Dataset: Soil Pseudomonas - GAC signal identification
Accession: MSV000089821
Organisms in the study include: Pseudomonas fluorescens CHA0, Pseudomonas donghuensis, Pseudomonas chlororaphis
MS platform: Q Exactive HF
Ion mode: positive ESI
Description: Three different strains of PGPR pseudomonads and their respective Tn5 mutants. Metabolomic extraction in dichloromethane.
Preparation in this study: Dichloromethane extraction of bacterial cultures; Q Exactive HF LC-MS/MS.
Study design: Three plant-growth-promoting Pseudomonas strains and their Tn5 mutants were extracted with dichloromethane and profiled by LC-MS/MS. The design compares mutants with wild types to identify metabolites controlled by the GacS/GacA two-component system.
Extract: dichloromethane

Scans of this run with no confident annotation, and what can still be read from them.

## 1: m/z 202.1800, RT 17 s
strong (>30%): 102.0916 [C5H12NO+] 202.1799 [C11H24NO2+ precursor]
medium (5-30%): 62.0606 [C2H8NO+] 120.0576
weak (<5%): 57.0705 [C4H9+] 58.0657 81.0703 84.0810 [C5H10N+ tetrahydropyridinium (piperidine type)] 85.0652 [C5H9O+] 88.0760 98.0600 117.9798 123.1170 [C9H15+] 128.1070 145.0490 146.1174 174.0056 192.0166
-> Likely 4-Hydroxy-1-(2-hydroxyethyl)-2,2,6,6-tetramethylpiperidine, CC1(C)CC(O)CC(C)(C)N1CCO (C11H23NO2, [M+H]+). Likely class: Piperidines.
Structure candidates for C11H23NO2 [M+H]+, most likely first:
4-Hydroxy-1-(2-hydroxyethyl)-2,2,6,6-tetramethylpiperidine, CC1(C)CC(O)CC(C)(C)N1CCO, p=76%
1-(2-hydroxyethyl)-2,2,5,6-tetramethylpiperidin-4-ol, CC1C(O)CC(C)(C)N(CCO)C1C, p=4%
1-(2-hydroxyethyl)-2,2,5,5-tetramethylpiperidin-4-ol, CC1(C)CN(CCO)C(C)(C)CC1O, p=4%
something else, p=16%

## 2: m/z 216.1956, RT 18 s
strong (>30%): 76.0762 [C3H10NO+] 116.1071 [C6H14NO+] 216.1956 [C12H26NO2+ precursor]
medium (5-30%): 56.9654 84.0812 [C5H10N+] 85.0654 [C5H9O+] 99.0445 [C5H7O2+] 102.0553 [C4H8NO2+] 102.0918 [C5H12NO+] 115.0395 115.9641 131.0014 149.0119 159.0651 181.0971 205.0379
weak (<5%): 70.0656 [C4H8N+] 123.1167 [C9H15+]
-> Ion C12H26NO2+, likely [M+H]+ of C12H25NO2; structure open.
Structure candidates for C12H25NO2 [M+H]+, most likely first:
1-(3-hydroxypropyl)-2,2,6,6-tetramethylpiperidin-4-ol, CC1(C)CC(O)CC(C)(C)N1CCCO (in silico), p=9%
1-(2-hydroxypropyl)-2,2,6,6-tetramethylpiperidin-4-ol, CC(O)CN1C(C)(C)CC(O)CC1(C)C, p=4%
something else, p=87%

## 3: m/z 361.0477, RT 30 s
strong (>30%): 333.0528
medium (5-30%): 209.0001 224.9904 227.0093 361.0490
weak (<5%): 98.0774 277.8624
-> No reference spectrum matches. Candidate ion formulas, none certain: C12H19NaO7PS+ (score 0.15, explains 71%). Precursor loses CO to 333.0528.

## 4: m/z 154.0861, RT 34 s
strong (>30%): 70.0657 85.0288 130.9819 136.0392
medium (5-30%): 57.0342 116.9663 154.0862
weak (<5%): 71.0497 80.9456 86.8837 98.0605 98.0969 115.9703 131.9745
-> Ion C8H12NO2+, likely [M+H]+ of C8H11NO2; structure open. Some main peaks are unassigned, so the spectrum may be mixed.

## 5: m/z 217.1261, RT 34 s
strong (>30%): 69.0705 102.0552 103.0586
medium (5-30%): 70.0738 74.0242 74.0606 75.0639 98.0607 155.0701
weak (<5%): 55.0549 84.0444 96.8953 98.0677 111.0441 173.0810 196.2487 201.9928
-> Ion C10H18NO4+, likely [M+H]+ of C10H17NO4; structure open. Likely class: Carboxylic acids and derivatives. What was isolated is the M+1 isotope of that ion.

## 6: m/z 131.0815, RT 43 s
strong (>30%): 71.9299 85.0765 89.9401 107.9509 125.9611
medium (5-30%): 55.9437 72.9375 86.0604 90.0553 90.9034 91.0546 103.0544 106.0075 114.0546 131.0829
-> Ion C5H11N2O2+, likely [M+H]+ of C5H10N2O2; structure open. Some main peaks are unassigned, so the spectrum may be mixed.

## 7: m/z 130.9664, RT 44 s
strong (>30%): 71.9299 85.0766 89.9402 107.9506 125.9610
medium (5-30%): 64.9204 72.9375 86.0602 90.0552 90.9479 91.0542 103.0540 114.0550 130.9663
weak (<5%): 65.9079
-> Likely inorganic or metal-containing ion.

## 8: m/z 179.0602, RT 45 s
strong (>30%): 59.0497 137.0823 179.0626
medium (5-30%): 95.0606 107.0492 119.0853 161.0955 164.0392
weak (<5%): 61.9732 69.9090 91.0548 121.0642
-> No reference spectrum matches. No formula scored well. Fragments with one fitting formula: 119.0853 C9H11+, 59.0497 C3H7O+.

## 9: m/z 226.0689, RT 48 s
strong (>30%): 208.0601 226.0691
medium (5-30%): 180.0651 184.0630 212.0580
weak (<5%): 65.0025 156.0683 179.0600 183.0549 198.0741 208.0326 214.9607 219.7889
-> Composition C13H9N2O2+; not identified further. What was isolated is the M+1 isotope of that ion.

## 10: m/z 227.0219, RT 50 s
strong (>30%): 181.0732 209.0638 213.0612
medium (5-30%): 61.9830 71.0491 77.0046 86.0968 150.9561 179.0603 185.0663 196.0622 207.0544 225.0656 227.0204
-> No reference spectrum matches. No formula scored well. Fragments with one fitting formula: 71.0491 C4H7O+.

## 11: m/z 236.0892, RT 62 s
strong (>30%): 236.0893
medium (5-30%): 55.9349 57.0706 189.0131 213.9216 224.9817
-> Composition C10H15NNaO4+; not identified further. Another ion of the same compound would help confirm this.

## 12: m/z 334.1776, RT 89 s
strong (>30%): 120.0575 [C5H11ClN+]
medium (5-30%): 123.1170 [C9H15+] 213.1452 303.3251
weak (<5%): 85.8717 175.0676
-> Ion C16H29ClNO4+, likely [M+H]+ of C16H28ClNO4; structure open. This scan alone may not settle the call.
Structure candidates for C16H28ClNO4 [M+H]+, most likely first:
CC1(C)CC(OC(=O)CCCC(=O)O)CC(C)(C)N1CCCl (in silico), p=10%
something else, p=90%

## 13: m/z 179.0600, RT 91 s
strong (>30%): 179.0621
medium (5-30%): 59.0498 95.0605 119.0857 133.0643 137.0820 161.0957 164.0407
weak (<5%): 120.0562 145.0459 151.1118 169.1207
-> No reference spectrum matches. No formula scored well.

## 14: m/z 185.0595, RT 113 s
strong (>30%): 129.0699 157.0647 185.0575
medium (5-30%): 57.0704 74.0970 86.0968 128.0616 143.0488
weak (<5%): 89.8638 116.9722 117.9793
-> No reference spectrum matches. No formula scored well. Precursor loses CO to 157.0647. Fragments with one fitting formula: 157.0647 C11H9O+, 129.0699 C10H9+, 57.0704 C4H9+.

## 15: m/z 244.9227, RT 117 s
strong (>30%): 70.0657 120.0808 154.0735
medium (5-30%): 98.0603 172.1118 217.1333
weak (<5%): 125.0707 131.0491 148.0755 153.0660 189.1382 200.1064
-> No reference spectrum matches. No formula scored well.

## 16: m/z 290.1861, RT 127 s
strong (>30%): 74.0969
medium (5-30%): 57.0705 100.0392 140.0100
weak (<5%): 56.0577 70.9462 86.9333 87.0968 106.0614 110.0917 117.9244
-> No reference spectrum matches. Candidate ion formulas, none certain: C16H24N3O2+ (score 0.46, explains 45%). Fragments with one fitting formula: 100.0392 C4H6NO2+, 74.0969 C4H12N+.

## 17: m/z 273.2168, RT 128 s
strong (>30%): 74.0969 [C4H12N+]
medium (5-30%): 57.0706 [C4H9+] 255.0401
weak (<5%): 51.0486 88.9338 95.0931
-> Ion formula probably C14H29N2O3+.

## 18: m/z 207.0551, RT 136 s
strong (>30%): 179.0602 [C12H7N2+]
medium (5-30%): 197.0706 207.0549 [C13H7N2O+ precursor]
weak (<5%): 74.8985 77.0844 89.0595 108.0461 170.0592 172.1693
-> Composition C13H7N2O+; not identified further.
Structure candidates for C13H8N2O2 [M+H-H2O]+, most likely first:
phenazine-1-carboxylic acid, O=C(O)c1cccc2nc3ccccc3nc12, p=30%
something else, p=70%

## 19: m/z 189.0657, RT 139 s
strong (>30%): 171.0546 [C10H7N2O+] 189.0657 [C10H9N2O2+ precursor]
medium (5-30%): 168.0552
weak (<5%): 116.0530 143.0595 144.0450 [C9H6NO+] 150.0442 161.0718 [C9H9N2O+] 167.0554
-> Ion formula probably C10H9N2O2+. The call may need more than this one scan.
Structure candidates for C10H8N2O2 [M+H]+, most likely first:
6-(6-oxo-1H-pyridin-2-yl)-1H-pyridin-2-one, O=c1cccc(-c2cccc(=O)[nH]2)[nH]1, p=28%
5-(6-oxo-1H-pyridin-3-yl)-1H-pyridin-2-one, O=c1ccc(-c2ccc(=O)[nH]c2)c[nH]1, p=6%
O=c1[nH]cc2c3c(c[nH]c(=O)c13)CC2, p=4%
something else, p=62%

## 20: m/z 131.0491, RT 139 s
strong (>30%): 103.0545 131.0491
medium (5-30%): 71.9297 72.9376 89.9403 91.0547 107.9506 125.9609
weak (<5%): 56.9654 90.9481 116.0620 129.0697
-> [M+H-H2O]+ of C9H8O2; best candidate, uncertain: Cinnamic acid, O=C(O)C=Cc1ccccc1.

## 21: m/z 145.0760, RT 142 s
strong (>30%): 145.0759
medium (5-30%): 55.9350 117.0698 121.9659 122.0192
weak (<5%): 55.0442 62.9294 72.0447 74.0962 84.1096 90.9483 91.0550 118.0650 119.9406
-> Ion formula probably C9H9N2+. The call may need more than this one scan.

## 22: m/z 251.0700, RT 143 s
strong (>30%): 209.0591 [C14H9O2+] 251.0701 [C16H11O3+ precursor]
medium (5-30%): 70.0284 152.0619 [C12H8+•] 153.0697 [C12H9+] 155.0847 167.0848 [C13H11+] 171.0838 181.0645 [C13H9O+] 183.0798 195.0791 204.0569 [C15H8O+•] 223.0740 224.9956
weak (<5%): 56.9009
-> Ion formula probably C16H11O3+. Another ion of the same compound would help confirm this.

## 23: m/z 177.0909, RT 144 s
strong (>30%): 131.0855 [C10H11+]
medium (5-30%): 59.0498 [C3H7O+] 91.0543 [C7H7+] 117.0696 [C9H9+] 135.0437 [C8H7O2+] 149.0112 159.0799 [C11H11O+] 159.1164 177.0907 [C11H13O2+ precursor]
weak (<5%): 56.9652 105.8661 129.0696 135.0330 146.9604
-> Ion C11H13O2+, likely [M+H]+ of C11H12O2; structure open.

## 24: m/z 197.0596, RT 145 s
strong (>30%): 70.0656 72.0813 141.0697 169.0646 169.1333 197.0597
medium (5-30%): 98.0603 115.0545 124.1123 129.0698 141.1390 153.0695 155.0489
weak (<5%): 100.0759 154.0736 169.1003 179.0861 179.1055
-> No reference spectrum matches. No formula scored well. Precursor loses CO to 169.0646, C2H2O to 155.0489. Fragments with one fitting formula: 141.0697 C11H9+, 115.0545 C9H7+, 72.0813 C4H10N+, 70.0656 C4H8N+. Commonly read as 70.0656 (proline immonium), though other structures fit.

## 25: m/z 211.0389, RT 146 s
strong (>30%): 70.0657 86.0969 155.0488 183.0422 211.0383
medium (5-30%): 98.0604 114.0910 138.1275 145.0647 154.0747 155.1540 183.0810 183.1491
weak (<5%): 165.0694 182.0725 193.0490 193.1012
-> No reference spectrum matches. No formula scored well. Fragments with one fitting formula: 145.0647 C10H9O+, 70.0657 C4H8N+. Commonly read as 70.0657 (proline immonium), though other structures fit.
